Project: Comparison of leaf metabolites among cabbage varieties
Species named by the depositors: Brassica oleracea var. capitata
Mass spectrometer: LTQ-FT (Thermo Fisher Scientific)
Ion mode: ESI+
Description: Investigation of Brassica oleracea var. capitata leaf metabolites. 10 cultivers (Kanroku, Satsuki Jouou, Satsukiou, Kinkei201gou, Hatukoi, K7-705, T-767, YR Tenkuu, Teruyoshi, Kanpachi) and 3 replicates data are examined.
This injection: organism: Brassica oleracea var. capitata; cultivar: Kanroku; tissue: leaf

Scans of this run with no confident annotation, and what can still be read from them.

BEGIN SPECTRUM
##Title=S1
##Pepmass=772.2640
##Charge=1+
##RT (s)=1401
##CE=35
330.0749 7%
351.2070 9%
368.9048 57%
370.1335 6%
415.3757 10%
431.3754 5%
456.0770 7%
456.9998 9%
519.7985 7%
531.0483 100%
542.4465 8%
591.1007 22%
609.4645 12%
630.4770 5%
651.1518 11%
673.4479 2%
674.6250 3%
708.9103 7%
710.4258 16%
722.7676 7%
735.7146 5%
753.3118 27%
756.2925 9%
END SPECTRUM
Ion formula probably C34H46NO19+. A better scan would help confirm this. Much of the strong signal is not assigned to this ion.

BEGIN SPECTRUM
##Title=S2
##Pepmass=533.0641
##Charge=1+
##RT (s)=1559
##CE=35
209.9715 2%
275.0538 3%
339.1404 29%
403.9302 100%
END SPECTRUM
Reads as inorganic or metal-containing ion. A better scan would help confirm this.

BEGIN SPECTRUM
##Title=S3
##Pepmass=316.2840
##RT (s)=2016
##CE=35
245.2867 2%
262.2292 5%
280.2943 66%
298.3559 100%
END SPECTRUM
Ion formula probably C18H38NO3+. A better scan would help confirm this. Much of the strong signal is not assigned to this ion.

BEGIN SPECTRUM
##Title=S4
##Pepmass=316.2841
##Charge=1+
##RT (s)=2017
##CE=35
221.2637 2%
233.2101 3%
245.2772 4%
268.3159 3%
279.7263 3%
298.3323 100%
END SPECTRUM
Ion formula probably C18H38NO3+. A better scan would help confirm this. Much of the strong signal is not assigned to this ion.

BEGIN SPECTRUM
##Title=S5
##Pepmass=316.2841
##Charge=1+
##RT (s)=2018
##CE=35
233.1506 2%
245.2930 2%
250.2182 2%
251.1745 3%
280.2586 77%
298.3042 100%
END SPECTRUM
Ion formula probably C18H38NO3+. A better scan would help confirm this. Much of the strong signal is not assigned to this ion.

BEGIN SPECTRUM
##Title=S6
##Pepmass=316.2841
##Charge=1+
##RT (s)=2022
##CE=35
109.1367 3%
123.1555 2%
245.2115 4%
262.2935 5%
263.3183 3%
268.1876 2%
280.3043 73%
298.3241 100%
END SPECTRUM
Ion formula probably C18H38NO3+. A better scan would help confirm this. Much of the strong signal is not assigned to this ion.

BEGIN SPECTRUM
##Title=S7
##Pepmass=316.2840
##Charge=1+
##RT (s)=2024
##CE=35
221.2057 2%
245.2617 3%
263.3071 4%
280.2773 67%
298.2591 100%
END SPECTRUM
Ion formula probably C18H38NO3+. A better scan would help confirm this. Much of the strong signal is not assigned to this ion.

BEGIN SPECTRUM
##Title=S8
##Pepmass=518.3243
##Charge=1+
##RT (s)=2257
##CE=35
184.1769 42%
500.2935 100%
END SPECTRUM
Ion formula C26H49NO7P+; adduct and structure open. Class: Glycerophospholipids. A better scan would help confirm this.

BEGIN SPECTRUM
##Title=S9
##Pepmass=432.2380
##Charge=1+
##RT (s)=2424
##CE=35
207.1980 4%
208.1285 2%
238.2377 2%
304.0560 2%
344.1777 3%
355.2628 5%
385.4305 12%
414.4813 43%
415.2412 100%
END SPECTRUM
Ion formula probably C24H34NO6+. A better scan would help confirm this. Much of the strong signal is not assigned to this ion.

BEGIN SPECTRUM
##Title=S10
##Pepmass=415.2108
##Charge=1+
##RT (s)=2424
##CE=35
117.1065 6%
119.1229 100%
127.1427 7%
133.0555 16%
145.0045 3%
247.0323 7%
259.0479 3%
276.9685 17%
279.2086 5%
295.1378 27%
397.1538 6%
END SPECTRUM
Ion formula probably C24H31O6+. This ion alone may not settle the call. Much of the strong signal is not assigned to this ion.

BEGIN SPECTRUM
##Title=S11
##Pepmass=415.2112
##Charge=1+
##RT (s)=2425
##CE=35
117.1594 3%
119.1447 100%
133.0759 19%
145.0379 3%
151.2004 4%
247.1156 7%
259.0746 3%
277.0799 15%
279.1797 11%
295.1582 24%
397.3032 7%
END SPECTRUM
Ion formula probably C24H31O6+. This ion alone may not settle the call. Much of the strong signal is not assigned to this ion.

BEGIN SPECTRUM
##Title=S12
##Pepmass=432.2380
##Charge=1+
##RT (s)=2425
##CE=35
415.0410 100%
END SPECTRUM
Ion formula probably C24H34NO6+. A better scan would help confirm this. Much of the strong signal is not assigned to this ion.

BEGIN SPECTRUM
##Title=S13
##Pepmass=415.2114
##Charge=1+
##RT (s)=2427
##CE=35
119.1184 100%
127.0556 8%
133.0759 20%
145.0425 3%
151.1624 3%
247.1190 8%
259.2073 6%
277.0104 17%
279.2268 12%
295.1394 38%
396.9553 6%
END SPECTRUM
Ion formula probably C24H31O6+. This ion alone may not settle the call. Much of the strong signal is not assigned to this ion.

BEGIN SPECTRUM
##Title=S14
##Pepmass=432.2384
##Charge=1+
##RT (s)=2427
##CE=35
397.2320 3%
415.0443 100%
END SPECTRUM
Ion formula probably C24H34NO6+. A better scan would help confirm this. Much of the strong signal is not assigned to this ion.

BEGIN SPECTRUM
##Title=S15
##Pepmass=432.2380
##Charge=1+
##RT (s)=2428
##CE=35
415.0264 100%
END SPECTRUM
Ion formula probably C24H34NO6+. A better scan would help confirm this. Much of the strong signal is not assigned to this ion.
